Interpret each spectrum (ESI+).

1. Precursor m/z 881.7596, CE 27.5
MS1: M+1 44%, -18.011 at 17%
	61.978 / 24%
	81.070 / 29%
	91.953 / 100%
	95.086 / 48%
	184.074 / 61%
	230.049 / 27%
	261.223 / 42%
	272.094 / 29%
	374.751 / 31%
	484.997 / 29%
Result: Fragments with one fitting formula: 95.086 C7H11+, 81.070 C6H9+. No confident formula. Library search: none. Retention time: 18.7 min.

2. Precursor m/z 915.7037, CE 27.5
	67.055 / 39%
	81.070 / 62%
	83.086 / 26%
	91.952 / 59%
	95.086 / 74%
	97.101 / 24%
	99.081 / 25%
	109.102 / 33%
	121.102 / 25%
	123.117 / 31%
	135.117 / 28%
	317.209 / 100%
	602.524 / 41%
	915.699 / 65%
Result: Fragments with one fitting formula: 135.117 C10H15+, 123.117 C9H15+, 121.102 C9H13+, 109.102 C8H13+, 97.101 C7H13+, 95.086 C7H11+, 83.086 C6H11+, 81.070 C6H9+, 67.055 C5H7+. No confident formula. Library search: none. The spectrum may be mixed. Retention time: 18.7 min.

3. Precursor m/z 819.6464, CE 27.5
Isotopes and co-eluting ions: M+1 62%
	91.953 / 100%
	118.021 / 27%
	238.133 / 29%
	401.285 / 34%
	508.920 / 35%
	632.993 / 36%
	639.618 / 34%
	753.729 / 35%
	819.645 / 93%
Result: The ion is C51H88NaO6+. Another ion of the same compound would help confirm this. Some main peaks are unassigned, so the spectrum may be mixed. Retention time: 18.7 min.

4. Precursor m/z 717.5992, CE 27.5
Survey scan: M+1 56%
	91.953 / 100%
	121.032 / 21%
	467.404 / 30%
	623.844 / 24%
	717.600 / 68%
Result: The ion is C43H82NaO6+. This scan alone may not settle the call. Some main peaks are unassigned, so the spectrum may be mixed. Retention time: 18.7 min.

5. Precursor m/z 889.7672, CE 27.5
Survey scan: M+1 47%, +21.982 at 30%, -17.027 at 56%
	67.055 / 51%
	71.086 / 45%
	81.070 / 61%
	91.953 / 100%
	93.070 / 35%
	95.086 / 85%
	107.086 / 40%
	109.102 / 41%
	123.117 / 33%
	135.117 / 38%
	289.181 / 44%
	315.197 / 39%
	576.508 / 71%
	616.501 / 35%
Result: The ion is C55H102NO7+. Likely class: Glycerolipids. What was isolated is the M+1 isotope of that ion. Estimated probability 0.95. Retention time: 18.7 min.

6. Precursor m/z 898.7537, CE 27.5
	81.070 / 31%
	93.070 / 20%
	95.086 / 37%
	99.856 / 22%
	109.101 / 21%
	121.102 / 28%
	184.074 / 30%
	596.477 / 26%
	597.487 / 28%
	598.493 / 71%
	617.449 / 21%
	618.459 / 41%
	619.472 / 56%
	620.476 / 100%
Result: The ion is C55H102NaO7+. What was isolated is the M+1 isotope of that ion. Estimated probability 0.90. The spectrum may be mixed. Retention time: 18.7 min.

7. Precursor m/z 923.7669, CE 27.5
	67.055 / 25% "C5H7+"
	81.070 / 33% "C6H9+"
	91.952 / 66%
	95.086 / 27% "C7H11+"
	121.101 / 17% "C9H13+"
	321.242 / 54%
	405.019 / 15%
	595.462 / 25% "C35H63O7+"
	603.539 / 19%
	621.479 / 17% "C37H65O7+"
	625.517 / 17%
	641.515 / 100%
	669.488 / 26%
	695.611 / 14%
Result: Ion formula probably C57H104NaO7+. The spectrum may be mixed. Retention time: 18.7 min.

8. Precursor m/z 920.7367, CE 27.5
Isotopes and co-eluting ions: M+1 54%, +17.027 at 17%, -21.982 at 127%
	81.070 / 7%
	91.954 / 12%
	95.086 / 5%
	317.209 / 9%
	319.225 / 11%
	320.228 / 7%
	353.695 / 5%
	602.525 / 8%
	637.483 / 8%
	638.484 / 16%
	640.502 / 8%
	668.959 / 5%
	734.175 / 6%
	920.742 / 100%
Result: The ion is C57H100NaO7+. What was isolated is the M+1 isotope of that ion. Retention time: 18.7 min.

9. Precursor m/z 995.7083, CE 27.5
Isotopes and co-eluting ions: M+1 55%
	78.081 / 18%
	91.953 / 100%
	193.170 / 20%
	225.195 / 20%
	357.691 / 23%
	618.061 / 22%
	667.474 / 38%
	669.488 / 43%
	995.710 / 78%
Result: Ion formula probably C65H96NaO6+. Another ion of the same compound would help confirm this. Some main peaks are unassigned, so the spectrum may be mixed. Retention time: 18.7 min.

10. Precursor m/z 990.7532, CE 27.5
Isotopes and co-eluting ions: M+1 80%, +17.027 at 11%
	79.055 / 45% "C6H7+"
	81.070 / 56% "C6H9+"
	91.054 / 93% "C7H7+"
	91.949 / 93%
	91.955 / 51%
	93.070 / 100% "C7H9+"
	95.086 / 37% "C7H11+"
	105.070 / 78% "C8H9+"
	117.070 / 50% "C9H9+"
	119.086 / 63% "C9H11+"
	131.086 / 81% "C10H11+"
	143.086 / 52% "C11H11+"
	282.280 / 42% "C18H36NO+"
	647.496 / 37% "C42H65NO4+•"
Result: Ion formula probably C65H100NO6+. Estimated probability 0.75. Retention time: 18.7 min.

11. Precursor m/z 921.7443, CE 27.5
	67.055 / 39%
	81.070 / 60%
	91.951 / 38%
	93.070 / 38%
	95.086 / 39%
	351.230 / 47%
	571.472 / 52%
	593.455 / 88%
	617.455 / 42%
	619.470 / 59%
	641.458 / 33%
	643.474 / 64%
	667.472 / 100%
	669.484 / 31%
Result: Ion formula probably C57H100NaO7+. What was isolated is the M+2 isotope of that ion. Estimated probability 0.51. The spectrum may be mixed. Retention time: 18.7 min.

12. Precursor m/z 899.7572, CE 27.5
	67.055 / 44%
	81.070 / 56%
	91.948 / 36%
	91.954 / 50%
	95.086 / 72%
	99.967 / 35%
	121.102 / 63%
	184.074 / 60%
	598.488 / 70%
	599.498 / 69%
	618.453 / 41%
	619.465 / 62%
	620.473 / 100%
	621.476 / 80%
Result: Fragments with one fitting formula: 121.102 C9H13+, 95.086 C7H11+, 81.070 C6H9+, 67.055 C5H7+. No confident formula. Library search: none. The spectrum may be mixed. Retention time: 18.7 min.

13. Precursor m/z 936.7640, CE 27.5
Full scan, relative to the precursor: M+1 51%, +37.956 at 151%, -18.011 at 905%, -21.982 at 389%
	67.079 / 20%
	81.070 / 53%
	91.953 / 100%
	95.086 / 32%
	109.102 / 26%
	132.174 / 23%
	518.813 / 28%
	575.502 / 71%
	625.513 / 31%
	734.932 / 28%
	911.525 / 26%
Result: The ion is C57H103NNaO7+. Another ion of the same compound would help confirm this. Some main peaks are unassigned, so the spectrum may be mixed. Retention time: 18.7 min.

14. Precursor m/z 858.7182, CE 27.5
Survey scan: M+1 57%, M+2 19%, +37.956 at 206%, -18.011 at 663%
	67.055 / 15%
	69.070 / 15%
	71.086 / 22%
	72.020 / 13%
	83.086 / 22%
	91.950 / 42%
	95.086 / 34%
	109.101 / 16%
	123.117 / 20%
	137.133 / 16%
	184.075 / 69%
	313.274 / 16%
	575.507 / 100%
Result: Fragments with one fitting formula: 137.133 C10H17+, 123.117 C9H15+, 109.101 C8H13+, 95.086 C7H11+, 83.086 C6H11+, 71.086 C5H11+, 69.070 C5H9+, 67.055 C5H7+. No confident formula. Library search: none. Retention time: 18.7 min.

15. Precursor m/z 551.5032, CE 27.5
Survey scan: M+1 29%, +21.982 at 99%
	54.019 / 26%
	57.070 / 81% "C4H9+"
	71.086 / 69% "C5H11+"
	85.102 / 38% "C6H13+"
	91.948 / 71%
	91.954 / 100%
	95.086 / 72% "C7H11+"
	109.102 / 74% "C8H13+"
	239.238 / 37% "C16H31O+"
	551.505 / 97% "C35H67O4+ precursor"
Result: The ion is C35H67O4+. Likely class: Glycerolipids. Estimated probability 0.99. Retention time: 18.7 min.

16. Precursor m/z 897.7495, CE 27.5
	67.055 / 15% "C5H7+"
	81.070 / 26% "C6H9+"
	91.953 / 12%
	93.070 / 16% "C7H9+"
	95.086 / 25% "C7H11+"
	107.086 / 12% "C8H11+"
	109.101 / 14% "C8H13+"
	121.102 / 14% "C9H13+"
	135.117 / 14% "C10H15+"
	595.478 / 19%
	597.490 / 56% "C37H66NaO4+"
	615.503 / 13% "C39H67O5+"
	617.457 / 45%
	619.472 / 100%
Result: The ion is C55H102NaO7+. Estimated probability 0.92. The spectrum may be mixed. Retention time: 18.8 min.

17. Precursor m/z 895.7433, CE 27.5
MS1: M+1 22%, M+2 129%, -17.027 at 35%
	67.055 / 24% "C5H7+"
	69.070 / 14% "C5H9+"
	81.070 / 32% "C6H9+"
	91.954 / 21%
	93.070 / 18% "C7H9+"
	95.086 / 28% "C7H11+"
	109.101 / 13% "C8H13+"
	119.086 / 14% "C9H11+"
	121.102 / 15% "C9H13+"
	597.478 / 17% "C35H65O7+"
	598.489 / 20%
	599.494 / 18% "C35H67O7+"
	600.496 / 15%
	895.733 / 100% "C55H100NaO7+ precursor"
Result: Ion formula probably C55H100NaO7+. Retention time: 18.8 min.

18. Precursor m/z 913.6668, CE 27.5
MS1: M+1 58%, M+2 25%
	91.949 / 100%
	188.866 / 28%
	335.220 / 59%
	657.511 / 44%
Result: The ion is C57H94KO6+. Another ion of the same compound would help confirm this. Retention time: 18.8 min.

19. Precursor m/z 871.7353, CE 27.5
	67.055 / 35% "C5H7+"
	69.070 / 34% "C5H9+"
	81.070 / 50% "C6H9+"
	83.086 / 42% "C6H11+"
	95.086 / 49% "C7H11+"
	109.102 / 34% "C8H13+"
	135.118 / 35% "C10H15+"
	151.113 / 31% "C10H15O+"
	277.217 / 100% "C18H29O2+"
	589.484 / 31%
	591.440 / 57%
	595.471 / 65%
	615.500 / 52% "C37H68NaO5+"
	617.455 / 44%
Result: Likely formula C53H100O7 ([M+Na]+, ion C53H100NaO7+). This scan alone may not settle the call. Estimated probability 0.82. The spectrum may be mixed. Retention time: 18.8 min.

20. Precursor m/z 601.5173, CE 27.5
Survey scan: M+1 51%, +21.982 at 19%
	67.055 / 44% "C5H7+"
	69.070 / 41% "C5H9+"
	81.070 / 90% "C6H9+"
	83.086 / 49% "C6H11+"
	91.948 / 36%
	91.954 / 40%
	95.086 / 100% "C7H11+"
	97.102 / 42% "C7H13+"
	107.086 / 27% "C8H11+"
	109.102 / 57% "C8H13+"
	121.102 / 32% "C9H13+"
	123.117 / 29% "C9H15+"
	265.254 / 26% "C18H33O+"
	601.521 / 67% "C39H69O4+ precursor"
Result: Likely formula C39H70O5 ([M+H-H2O]+, ion C39H69O4+). Likely class: Glycerolipids. Estimated probability 0.88. Retention time: 18.8 min.

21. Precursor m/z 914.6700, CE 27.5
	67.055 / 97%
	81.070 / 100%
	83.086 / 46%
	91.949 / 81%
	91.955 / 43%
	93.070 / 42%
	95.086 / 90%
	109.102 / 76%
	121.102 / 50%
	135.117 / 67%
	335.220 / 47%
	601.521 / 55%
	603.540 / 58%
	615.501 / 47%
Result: Fragments with one fitting formula: 135.117 C10H15+, 121.102 C9H13+, 109.102 C8H13+, 95.086 C7H11+, 93.070 C7H9+, 83.086 C6H11+, 81.070 C6H9+, 67.055 C5H7+. No confident formula. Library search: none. The spectrum may be mixed. Retention time: 18.8 min.

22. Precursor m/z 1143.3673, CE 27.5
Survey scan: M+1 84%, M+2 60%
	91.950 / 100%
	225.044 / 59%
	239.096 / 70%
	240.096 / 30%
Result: Likely siloxane background ion. This scan alone may not settle the call. Estimated probability 0.93. Retention time: 18.8 min.

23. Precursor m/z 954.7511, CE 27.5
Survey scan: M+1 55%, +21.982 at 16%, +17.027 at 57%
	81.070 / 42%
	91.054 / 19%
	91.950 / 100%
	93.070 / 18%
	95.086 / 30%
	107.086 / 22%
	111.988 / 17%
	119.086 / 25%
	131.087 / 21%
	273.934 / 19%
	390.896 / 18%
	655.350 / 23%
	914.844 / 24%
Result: Ion formula probably C62H100NO6+. Some main peaks are unassigned, so the spectrum may be mixed. Retention time: 18.8 min.

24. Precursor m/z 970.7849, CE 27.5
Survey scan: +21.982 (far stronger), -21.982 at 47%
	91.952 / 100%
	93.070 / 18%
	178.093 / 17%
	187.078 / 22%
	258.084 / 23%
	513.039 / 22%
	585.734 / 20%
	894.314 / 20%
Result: Ion formula probably C63H104NO6+. Some main peaks are unassigned, so the spectrum may be mixed. Retention time: 18.8 min.

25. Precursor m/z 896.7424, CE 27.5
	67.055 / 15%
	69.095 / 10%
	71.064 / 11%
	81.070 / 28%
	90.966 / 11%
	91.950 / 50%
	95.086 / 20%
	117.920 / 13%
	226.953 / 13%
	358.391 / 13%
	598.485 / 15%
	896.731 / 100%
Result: Ion formula probably C55H100NaO7+. What was isolated is the M+1 isotope of that ion. The spectrum may be mixed. Retention time: 18.8 min.

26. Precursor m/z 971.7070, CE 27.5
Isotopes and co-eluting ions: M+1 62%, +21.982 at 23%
	79.055 / 8% "C6H7+"
	81.070 / 12% "C6H9+"
	91.055 / 9% "C7H7+"
	91.947 / 8%
	91.952 / 24%
	93.070 / 9% "C7H9+"
	95.086 / 7% "C7H11+"
	121.102 / 8% "C9H13+"
	351.230 / 12% "C22H32NaO2+"
	621.485 / 11% "C39H66NaO4+"
	643.469 / 44% "C41H64NaO4+"
	717.481 / 20%
	858.721 / 7%
	971.712 / 100% "C63H96NaO6+ precursor"
Result: Ion formula probably C63H96NaO6+. Retention time: 18.8 min.

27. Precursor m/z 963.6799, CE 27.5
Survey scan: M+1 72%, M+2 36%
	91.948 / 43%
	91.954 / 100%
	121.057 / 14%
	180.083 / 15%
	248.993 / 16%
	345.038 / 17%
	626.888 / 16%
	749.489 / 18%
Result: Ion formula probably C61H96KO6+. Another ion of the same compound would help confirm this. Some main peaks are unassigned, so the spectrum may be mixed. Retention time: 18.8 min.

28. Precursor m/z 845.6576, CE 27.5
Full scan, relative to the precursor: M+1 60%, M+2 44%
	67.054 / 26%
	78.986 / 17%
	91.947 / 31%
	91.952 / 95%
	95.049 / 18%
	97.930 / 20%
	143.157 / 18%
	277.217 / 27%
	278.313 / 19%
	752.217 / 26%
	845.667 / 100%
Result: Ion formula probably C53H90NaO6+. Another ion of the same compound would help confirm this. Some main peaks are unassigned, so the spectrum may be mixed. Retention time: 18.8 min.

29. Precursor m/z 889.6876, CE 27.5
	67.055 / 16% "C5H7+"
	81.070 / 42% "C6H9+"
	83.086 / 24% "C6H11+"
	91.952 / 53%
	95.086 / 40% "C7H11+"
	109.102 / 22% "C8H13+"
	123.117 / 20% "C9H15+"
	135.118 / 18% "C10H15+"
	289.178 / 100% "C16H26NaO3+"
	315.197 / 17% "C20H27O3+"
	578.517 / 21%
	607.427 / 18%
	609.453 / 16%
	889.690 / 78% "C55H94NaO7+ precursor"
Result: Ion formula probably C55H94NaO7+. The spectrum may be mixed. Retention time: 18.8 min.

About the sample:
Organism: Mus musculus
Mass spectrometer: Thermo Q Exactive Orbitrap
Sample: treatment: vehicle; medium: control diet; material: blood plasma; diet: ctrl; chromatography: Reversed phase; Thermo Acclaim C30 (150 x 2.1mm,3um); sample source: Plasma
Project: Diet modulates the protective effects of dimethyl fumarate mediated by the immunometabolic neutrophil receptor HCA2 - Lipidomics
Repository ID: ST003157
